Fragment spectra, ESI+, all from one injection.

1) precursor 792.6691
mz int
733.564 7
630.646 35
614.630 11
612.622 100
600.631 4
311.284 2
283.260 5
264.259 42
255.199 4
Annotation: C48H90NO7+; most likely C48H91NO8 as [M+H-H2O]+. No structure assigned. Confidence 0.80. tR 19.9 min.
Peak formulas, by exact mass: 614.630 C42H80NO+ (loss of C6H10O6)

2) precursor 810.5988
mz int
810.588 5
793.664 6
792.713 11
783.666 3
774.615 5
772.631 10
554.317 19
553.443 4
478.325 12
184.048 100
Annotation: Tentative composition C46H85NO8P+. tR 20.2 min.

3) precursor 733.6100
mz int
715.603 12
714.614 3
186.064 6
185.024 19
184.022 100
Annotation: Tentative composition C42H86O7P+. A better scan would help confirm this. Much of the strong signal is not assigned to this ion. tR 20.2 min.

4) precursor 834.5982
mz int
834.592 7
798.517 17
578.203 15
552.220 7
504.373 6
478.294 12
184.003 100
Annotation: A weak lead: PC 40:6, C48H84NO8P, [M+H]+. A better scan would help confirm this. Confidence 0.66. tR 20.3 min.
Peak formulas, by exact mass: 478.294 C23H45NO7P+; 834.592 C48H85NO8P+ (precursor)

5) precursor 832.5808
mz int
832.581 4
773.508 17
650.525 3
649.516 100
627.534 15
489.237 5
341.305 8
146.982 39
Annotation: A weak lead: PC 38:4, C46H84NO8P, [M+Na]+. Confidence 0.50. tR 20.6 min.
Peak formulas, by exact mass: 146.982 C2H5NaO4P+; 341.305 C21H41O3+; 489.237 C25H39NaO6P+; 773.508 C43H75NaO8P+ (loss of C3H9N); 832.581 C46H84NNaO8P+ (precursor)

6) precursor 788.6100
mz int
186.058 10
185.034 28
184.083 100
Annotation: Tentative composition C44H87NO8P+. A better scan would help confirm this. tR 20.6 min.

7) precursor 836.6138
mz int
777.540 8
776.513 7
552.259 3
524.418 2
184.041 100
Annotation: Likely the lipid PC 40:5 (C48H86NO8P, [M+H]+). A better scan would help confirm this. Confidence 0.70. tR 20.7 min.
Peak formulas, by exact mass: 184.041 C11H6NO2+; 777.540 C45H78O8P+ (loss of C3H9N)

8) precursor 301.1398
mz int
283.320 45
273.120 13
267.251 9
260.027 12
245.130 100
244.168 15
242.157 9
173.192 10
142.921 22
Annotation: Tentative composition C16H22NaO4+. A better scan would help confirm this. tR 20.8 min.

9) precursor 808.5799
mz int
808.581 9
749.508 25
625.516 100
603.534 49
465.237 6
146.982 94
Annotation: Tentative composition C44H84NNaO8P+. Confidence 0.64. tR 20.8 min.
Peak formulas, by exact mass: 146.982 C2H5NaO4P+; 465.237 C23H39NaO6P+; 749.508 C41H75NaO8P+ (loss of C3H9N); 808.581 C44H84NNaO8P+ (precursor)

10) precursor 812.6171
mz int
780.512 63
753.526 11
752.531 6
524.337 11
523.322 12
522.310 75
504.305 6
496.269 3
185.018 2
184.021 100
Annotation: The ion is C46H87NO8P+. A better scan would help confirm this. Much of the strong signal is not assigned to this ion. tR 20.9 min.

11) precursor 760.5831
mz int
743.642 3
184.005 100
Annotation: Tentative composition C42H83NO8P+. tR 20.9 min.

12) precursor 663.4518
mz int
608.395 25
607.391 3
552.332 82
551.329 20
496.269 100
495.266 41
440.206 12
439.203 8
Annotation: Tentatively Tris(2,4-di-tert-butylphenyl)phosphate, CC(C)(C)c1ccc(OP(=O)(Oc2ccc(C(C)(C)C)cc2C(C)(C)C)Oc2ccc(C(C)(C)C)cc2C(C)(C)C)c(C(C)(C)C)c1 (C42H63O4P, [M+H]+). Confidence 0.69. tR 21.0 min.
Structure candidates for C42H63O4P [M+H]+, most likely first: Tris(2,4-di-tert-butylphenyl)phosphate, CC(C)(C)c1ccc(OP(=O)(Oc2ccc(C(C)(C)C)cc2C(C)(C)C)Oc2ccc(C(C)(C)C)cc2C(C)(C)C)c(C(C)(C)C)c1, p=0.69; something else, p=0.31
Peak formulas, by exact mass: 439.203 C26H32O4P+; 495.266 C30H40O4P+ (loss of C12H24); 551.329 C34H48O4P+ (loss of C8H16)

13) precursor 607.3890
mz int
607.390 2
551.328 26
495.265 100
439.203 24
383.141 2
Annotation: C38H56O4P+; most likely C38H55O4P as [M+H]+. No structure assigned. A better scan would help confirm this. Confidence 0.81. tR 21.1 min.
Structure candidates for C38H55O4P [M+H]+, most likely first: CC(C)(C)c1ccc(OP(=O)(Oc2ccc(C(C)(C)C)cc2C(C)(C)C)Oc2ccc(C(C)(C)C)cc2C(C)(C)C)cc1 (in silico), p=0.13; (2-tert-butylphenyl) bis(2,4-ditert-butylphenyl) phosphate, CC(C)(C)c1ccc(OP(=O)(Oc2ccccc2C(C)(C)C)Oc2ccc(C(C)(C)C)cc2C(C)(C)C)c(C(C)(C)C)c1, p=0.03; something else, p=0.84
Peak formulas, by exact mass: 439.203 C26H32O4P+ (loss of C12H24); 495.265 C30H40O4P+ (loss of C8H16); 551.328 C34H48O4P+ (loss of C4H8); 607.390 C38H56O4P+ (precursor)

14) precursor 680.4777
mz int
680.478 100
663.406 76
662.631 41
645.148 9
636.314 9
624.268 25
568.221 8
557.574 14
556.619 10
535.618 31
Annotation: Tentative composition C42H67NO4P+. Another ion of the same compound would help confirm this. Much of the strong signal is not assigned to this ion. tR 21.1 min.

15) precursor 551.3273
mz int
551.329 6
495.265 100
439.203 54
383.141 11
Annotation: C34H48O4P+; most likely C34H47O4P as [M+H]+. No structure assigned. Confidence 0.75. tR 21.1 min.
Structure candidates for C34H47O4P [M+H]+, most likely first: bis(2,4-ditert-butylphenyl) phenyl phosphate, CC(C)(C)c1ccc(OP(=O)(Oc2ccccc2)Oc2ccc(C(C)(C)C)cc2C(C)(C)C)c(C(C)(C)C)c1, p=0.28; CC(C)(C)c1ccc(OP(=O)(Oc2ccc(C(C)(C)C)cc2)Oc2ccc(C(C)(C)C)cc2C(C)(C)C)cc1 (in silico), p=0.03; something else, p=0.69
Peak formulas, by exact mass: 383.141 C22H24O4P+ (loss of C12H24); 439.203 C26H32O4P+ (loss of C8H16); 495.265 C30H40O4P+ (loss of C4H8); 551.329 C34H48O4P+ (precursor)

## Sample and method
Sample origin: Homo sapiens
Instrument: LTQ Velos ETD
Sample metadata: material: cerebrospinal fluid; clinical group: reference population (no known metabolic disease); method: lipidomics LC-MS/MS positive mode
Project: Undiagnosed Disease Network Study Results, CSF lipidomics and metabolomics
